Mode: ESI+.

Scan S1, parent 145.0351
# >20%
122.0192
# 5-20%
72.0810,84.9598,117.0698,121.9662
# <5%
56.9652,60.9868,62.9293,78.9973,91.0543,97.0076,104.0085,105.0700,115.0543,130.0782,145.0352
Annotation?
Unassigned. Retention 3.4 min.

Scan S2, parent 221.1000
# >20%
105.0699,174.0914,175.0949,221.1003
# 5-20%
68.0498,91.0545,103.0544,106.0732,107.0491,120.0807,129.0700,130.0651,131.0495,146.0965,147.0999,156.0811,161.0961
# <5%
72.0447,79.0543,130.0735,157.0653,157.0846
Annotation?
Neutral losses: C2H2O3 to 147.0999. Composition C12H14NO3+; not identified further. Class: Carboxylic acids and derivatives. What was isolated is the M+1 isotope of that ion. Retention 2.8 min.

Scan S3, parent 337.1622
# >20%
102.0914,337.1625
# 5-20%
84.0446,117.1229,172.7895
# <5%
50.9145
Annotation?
By mass alone: 102.0914 C5H12NO+, 84.0446 C4H6NO+. Retention 2.8 min.

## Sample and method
Sample origin: Mus musculus
MS platform: Q Exactive
Preparation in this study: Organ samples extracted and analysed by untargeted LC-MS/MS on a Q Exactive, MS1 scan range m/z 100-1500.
Sex: female
Material: heart
Data set: ABX 3D Mouse Plates 22-28
Keywords: 3DMouse
